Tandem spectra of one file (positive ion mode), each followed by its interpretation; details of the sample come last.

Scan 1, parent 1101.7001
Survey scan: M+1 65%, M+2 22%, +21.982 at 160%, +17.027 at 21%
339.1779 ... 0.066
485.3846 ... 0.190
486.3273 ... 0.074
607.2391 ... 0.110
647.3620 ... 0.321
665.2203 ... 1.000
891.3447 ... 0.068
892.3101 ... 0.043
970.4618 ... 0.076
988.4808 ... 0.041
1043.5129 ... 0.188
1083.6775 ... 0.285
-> Tentatively Aureobasidin A, CCC(C)C1NC(=O)C2CCCN2C(=O)C(Cc2ccccc2)N(C)C(=O)C(Cc2ccccc2)NC(=O)C(C(C)C)N(C)C(=O)C(C(C)CC)OC(=O)C(C(C)(C)O)N(C)C(=O)C(CC(C)C)NC(=O)C(C(C)C)N(C)C1=O or a related isomer (C60H92N8O11, [M+H]+). A better scan would help confirm this. Estimated probability 0.52. tR 3386 s. CE 35.
Annotated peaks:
  1083.6775 = C60H91N8O10+ (loss of H2O)
  665.2203 = C31H33N6O11+
Structure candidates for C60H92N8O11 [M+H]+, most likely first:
  Aureobasidin A, CCC(C)C1NC(=O)C2CCCN2C(=O)C(Cc2ccccc2)N(C)C(=O)C(Cc2ccccc2)NC(=O)C(C(C)C)N(C)C(=O)C(C(C)CC)OC(=O)C(C(C)(C)O)N(C)C(=O)C(CC(C)C)NC(=O)C(C(C)C)N(C)C1=O (52%)
  CCC(C)C1OC(=O)C(C(C)(C)O)N(C)C(=O)C(CC(C)C)NC(=O)C(C(C)C)N(C)C(=O)C(CC(C)C)NC(=O)C2CCCN2C(=O)C(Cc2ccccc2)N(C)C(=O)C(Cc2ccccc2)NC(=O)C(C(C)C)N(C)C1=O (11%)
  CCC(C)C1NC(=O)C2CCCN2C(=O)C(Cc2ccccc2)N(C)C(=O)C(Cc2ccccc2)NC(=O)C(C(C)C)N(C)C(=O)C(C(C)CC)OC(=O)C(C(O)CC)N(C)C(=O)C(CC(C)C)NC(=O)C(C(C)C)N(C)C1=O (3%)
  CCC(C)C1NC(=O)C2CCCN2C(=O)C(Cc2ccccc2)N(C)C(=O)C(Cc2ccccc2)NC(=O)C(C(C)C)N(C)C(=O)C(C(C)CC)OC(=O)C(C(C)CO)N(C)C(=O)C(CC(C)C)NC(=O)C(C(C)C)N(C)C1=O (3%)
  not listed (31%)

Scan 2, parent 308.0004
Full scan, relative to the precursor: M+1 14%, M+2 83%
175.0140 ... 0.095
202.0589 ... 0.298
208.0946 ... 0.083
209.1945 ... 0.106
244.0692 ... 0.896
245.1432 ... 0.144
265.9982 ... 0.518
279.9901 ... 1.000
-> Likely inorganic or metal-containing ion. A better scan would help confirm this. Estimated probability 0.78. tR 3387 s. CE 35.

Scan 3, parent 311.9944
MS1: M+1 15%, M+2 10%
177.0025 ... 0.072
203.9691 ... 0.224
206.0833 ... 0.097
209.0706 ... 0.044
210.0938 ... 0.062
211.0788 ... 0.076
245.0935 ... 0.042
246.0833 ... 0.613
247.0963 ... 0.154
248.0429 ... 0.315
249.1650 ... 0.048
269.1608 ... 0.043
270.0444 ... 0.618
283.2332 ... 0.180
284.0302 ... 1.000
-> Likely inorganic or metal-containing ion. A better scan would help confirm this. Estimated probability 0.78. tR 3388 s. CE 35.

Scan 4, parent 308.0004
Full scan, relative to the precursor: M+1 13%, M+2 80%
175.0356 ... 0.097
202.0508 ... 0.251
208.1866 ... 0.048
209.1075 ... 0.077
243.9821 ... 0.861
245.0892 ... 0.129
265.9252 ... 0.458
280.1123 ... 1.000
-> Likely inorganic or metal-containing ion. A better scan would help confirm this. Estimated probability 0.78. tR 3389 s. CE 35.

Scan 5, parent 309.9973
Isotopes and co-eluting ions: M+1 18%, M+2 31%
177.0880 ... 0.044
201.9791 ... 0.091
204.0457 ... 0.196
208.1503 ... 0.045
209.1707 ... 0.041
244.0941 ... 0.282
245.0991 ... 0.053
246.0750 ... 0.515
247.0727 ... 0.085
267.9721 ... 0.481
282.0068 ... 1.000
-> Likely inorganic or metal-containing ion. A better scan would help confirm this. Estimated probability 0.78. tR 3389 s. CE 35.

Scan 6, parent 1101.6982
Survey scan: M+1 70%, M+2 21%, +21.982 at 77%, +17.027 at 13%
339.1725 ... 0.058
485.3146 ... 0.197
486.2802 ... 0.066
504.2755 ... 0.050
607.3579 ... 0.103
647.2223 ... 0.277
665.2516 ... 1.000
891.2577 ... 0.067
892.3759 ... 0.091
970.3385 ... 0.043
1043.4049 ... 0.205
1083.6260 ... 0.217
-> Tentatively Aureobasidin A, CCC(C)C1NC(=O)C2CCCN2C(=O)C(Cc2ccccc2)N(C)C(=O)C(Cc2ccccc2)NC(=O)C(C(C)C)N(C)C(=O)C(C(C)CC)OC(=O)C(C(C)(C)O)N(C)C(=O)C(CC(C)C)NC(=O)C(C(C)C)N(C)C1=O or a related isomer (C60H92N8O11, [M+H]+). A better scan would help confirm this. Estimated probability 0.52. tR 3389 s. CE 35.
Structure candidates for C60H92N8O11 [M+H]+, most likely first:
  Aureobasidin A, CCC(C)C1NC(=O)C2CCCN2C(=O)C(Cc2ccccc2)N(C)C(=O)C(Cc2ccccc2)NC(=O)C(C(C)C)N(C)C(=O)C(C(C)CC)OC(=O)C(C(C)(C)O)N(C)C(=O)C(CC(C)C)NC(=O)C(C(C)C)N(C)C1=O (52%)
  CCC(C)C1OC(=O)C(C(C)(C)O)N(C)C(=O)C(CC(C)C)NC(=O)C(C(C)C)N(C)C(=O)C(CC(C)C)NC(=O)C2CCCN2C(=O)C(Cc2ccccc2)N(C)C(=O)C(Cc2ccccc2)NC(=O)C(C(C)C)N(C)C1=O (3%)
  not listed (45%)

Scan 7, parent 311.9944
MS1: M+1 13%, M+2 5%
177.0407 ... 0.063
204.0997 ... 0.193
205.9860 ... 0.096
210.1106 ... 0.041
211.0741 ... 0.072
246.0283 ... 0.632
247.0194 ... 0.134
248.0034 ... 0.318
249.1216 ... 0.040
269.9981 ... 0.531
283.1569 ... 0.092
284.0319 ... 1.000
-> Likely inorganic or metal-containing ion. A better scan would help confirm this. Estimated probability 0.78. tR 3389 s. CE 35.

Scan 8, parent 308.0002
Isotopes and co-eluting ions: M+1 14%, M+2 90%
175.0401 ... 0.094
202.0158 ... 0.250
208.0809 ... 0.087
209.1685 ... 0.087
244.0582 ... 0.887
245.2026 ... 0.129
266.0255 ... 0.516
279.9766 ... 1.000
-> Likely inorganic or metal-containing ion. A better scan would help confirm this. Estimated probability 0.78. tR 3390 s. CE 35.

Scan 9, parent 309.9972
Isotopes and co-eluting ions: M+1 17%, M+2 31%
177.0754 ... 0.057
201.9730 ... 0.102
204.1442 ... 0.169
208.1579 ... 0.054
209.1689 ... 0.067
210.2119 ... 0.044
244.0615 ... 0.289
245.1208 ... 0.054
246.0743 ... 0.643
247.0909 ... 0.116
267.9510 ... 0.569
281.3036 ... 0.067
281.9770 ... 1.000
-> Likely inorganic or metal-containing ion. A better scan would help confirm this. Estimated probability 0.78. tR 3390 s. CE 35.

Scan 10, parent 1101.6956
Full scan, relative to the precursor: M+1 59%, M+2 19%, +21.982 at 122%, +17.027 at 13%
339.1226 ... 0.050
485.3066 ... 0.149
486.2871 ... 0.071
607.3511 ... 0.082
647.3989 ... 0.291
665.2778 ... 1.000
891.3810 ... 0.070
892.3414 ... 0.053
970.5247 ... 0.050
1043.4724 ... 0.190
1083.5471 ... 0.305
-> Tentatively Aureobasidin A, CCC(C)C1NC(=O)C2CCCN2C(=O)C(Cc2ccccc2)N(C)C(=O)C(Cc2ccccc2)NC(=O)C(C(C)C)N(C)C(=O)C(C(C)CC)OC(=O)C(C(C)(C)O)N(C)C(=O)C(CC(C)C)NC(=O)C(C(C)C)N(C)C1=O or a related isomer (C60H92N8O11, [M+H]+). A better scan would help confirm this. Estimated probability 0.52. tR 3390 s. CE 35.
Annotated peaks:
  665.2778 = C34H41N4O10+
Structure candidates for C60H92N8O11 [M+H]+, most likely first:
  Aureobasidin A, CCC(C)C1NC(=O)C2CCCN2C(=O)C(Cc2ccccc2)N(C)C(=O)C(Cc2ccccc2)NC(=O)C(C(C)C)N(C)C(=O)C(C(C)CC)OC(=O)C(C(C)(C)O)N(C)C(=O)C(CC(C)C)NC(=O)C(C(C)C)N(C)C1=O (52%)
  CCC(C)C1OC(=O)C(C(C)(C)O)N(C)C(=O)C(CC(C)C)NC(=O)C(C(C)C)N(C)C(=O)C(CC(C)C)NC(=O)C2CCCN2C(=O)C(Cc2ccccc2)N(C)C(=O)C(Cc2ccccc2)NC(=O)C(C(C)C)N(C)C1=O (8%)
  CCC(C)C1N=C(O)C2CCCN2C(=O)C(C(O)c2ccccc2)N(C)C(=O)C(Cc2ccccc2)N=C(O)C(C(C)C)N(C)C(=O)C(C(C)CC)OC(=O)C(C(C)C)N(C)C(=O)C(CC(C)C)N=C(O)C(C(C)C)N(C)C1=O (5%)
  CCC(C)C1NC(=O)C2CCCN2C(=O)C(Cc2ccccc2)N(C)C(=O)C(Cc2ccccc2)NC(=O)C(C(C)C)N(C)C(=O)C(C(C)CC)OC(=O)C(C(O)CC)N(C)C(=O)C(CC(C)C)NC(=O)C(C(C)C)N(C)C1=O (4%)
  CCC(C)C1NC(=O)C2CCCN2C(=O)C(Cc2ccccc2)N(C)C(=O)C(Cc2ccccc2)NC(=O)C(C(C)C)N(C)C(=O)C(C(C)CC)OC(=O)C(C(C)CO)N(C)C(=O)C(CC(C)C)NC(=O)C(C(C)C)N(C)C1=O (4%)
  not listed (27%)

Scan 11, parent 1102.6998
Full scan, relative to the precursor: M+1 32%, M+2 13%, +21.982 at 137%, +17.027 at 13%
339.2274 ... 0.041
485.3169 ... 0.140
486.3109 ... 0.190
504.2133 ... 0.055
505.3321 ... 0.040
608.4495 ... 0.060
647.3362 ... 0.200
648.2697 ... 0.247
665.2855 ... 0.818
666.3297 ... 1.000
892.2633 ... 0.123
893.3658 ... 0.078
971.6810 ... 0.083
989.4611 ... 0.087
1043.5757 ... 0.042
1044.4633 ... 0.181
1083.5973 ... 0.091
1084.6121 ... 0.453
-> Tentatively Aureobasidin A, CCC(C)C1NC(=O)C2CCCN2C(=O)C(Cc2ccccc2)N(C)C(=O)C(Cc2ccccc2)NC(=O)C(C(C)C)N(C)C(=O)C(C(C)CC)OC(=O)C(C(C)(C)O)N(C)C(=O)C(CC(C)C)NC(=O)C(C(C)C)N(C)C1=O or a related isomer (C60H92N8O11, [M+H]+). What was isolated is the M+1 isotope of that ion. Estimated probability 0.52. tR 3391 s. CE 35.

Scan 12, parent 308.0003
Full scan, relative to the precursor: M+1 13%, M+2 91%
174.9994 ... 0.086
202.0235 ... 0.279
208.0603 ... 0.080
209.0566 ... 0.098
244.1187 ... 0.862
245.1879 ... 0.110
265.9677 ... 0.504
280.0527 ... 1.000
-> Likely inorganic or metal-containing ion. A better scan would help confirm this. Estimated probability 0.78. tR 3392 s. CE 35.

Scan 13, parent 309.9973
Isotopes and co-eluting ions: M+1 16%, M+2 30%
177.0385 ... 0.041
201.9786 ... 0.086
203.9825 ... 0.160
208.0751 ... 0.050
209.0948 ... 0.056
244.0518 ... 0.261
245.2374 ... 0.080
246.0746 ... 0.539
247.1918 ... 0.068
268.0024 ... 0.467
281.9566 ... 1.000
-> Likely inorganic or metal-containing ion. A better scan would help confirm this. Estimated probability 0.78. tR 3392 s. CE 35.

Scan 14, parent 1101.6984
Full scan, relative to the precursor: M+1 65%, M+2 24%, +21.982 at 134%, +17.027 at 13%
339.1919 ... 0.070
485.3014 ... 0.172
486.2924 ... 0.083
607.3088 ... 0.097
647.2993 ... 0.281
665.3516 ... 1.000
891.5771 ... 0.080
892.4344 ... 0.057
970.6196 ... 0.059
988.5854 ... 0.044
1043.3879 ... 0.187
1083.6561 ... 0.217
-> Tentatively Aureobasidin A, CCC(C)C1NC(=O)C2CCCN2C(=O)C(Cc2ccccc2)N(C)C(=O)C(Cc2ccccc2)NC(=O)C(C(C)C)N(C)C(=O)C(C(C)CC)OC(=O)C(C(C)(C)O)N(C)C(=O)C(CC(C)C)NC(=O)C(C(C)C)N(C)C1=O or a related isomer (C60H92N8O11, [M+H]+). Estimated probability 0.56. tR 3392 s. CE 35.
Annotated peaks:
  988.5854 = C57H78N7O8+ (loss of C3H15NO3)
Structure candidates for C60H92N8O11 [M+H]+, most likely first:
  Aureobasidin A, CCC(C)C1NC(=O)C2CCCN2C(=O)C(Cc2ccccc2)N(C)C(=O)C(Cc2ccccc2)NC(=O)C(C(C)C)N(C)C(=O)C(C(C)CC)OC(=O)C(C(C)(C)O)N(C)C(=O)C(CC(C)C)NC(=O)C(C(C)C)N(C)C1=O (56%)
  not listed (44%)

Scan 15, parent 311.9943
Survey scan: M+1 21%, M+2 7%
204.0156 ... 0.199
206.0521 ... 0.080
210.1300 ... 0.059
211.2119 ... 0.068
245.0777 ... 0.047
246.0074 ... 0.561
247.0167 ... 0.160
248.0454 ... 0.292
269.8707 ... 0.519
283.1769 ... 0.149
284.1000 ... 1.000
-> Likely inorganic or metal-containing ion. A better scan would help confirm this. Estimated probability 0.78. tR 3393 s. CE 35.

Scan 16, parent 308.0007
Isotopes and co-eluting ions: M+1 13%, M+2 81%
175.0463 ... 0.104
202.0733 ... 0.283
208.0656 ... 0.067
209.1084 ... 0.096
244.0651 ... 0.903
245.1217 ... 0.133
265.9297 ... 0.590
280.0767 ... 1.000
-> Likely inorganic or metal-containing ion. A better scan would help confirm this. Estimated probability 0.78. tR 3393 s. CE 35.

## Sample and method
Source given for the study: Brassica oleracea var. capitata
Mass spectrometer: LTQ-FT (Thermo Fisher Scientific)
Sample metadata: tissue: leaf; organism: Brassica oleracea var. capitata; cultivar: Kanpachi
Project: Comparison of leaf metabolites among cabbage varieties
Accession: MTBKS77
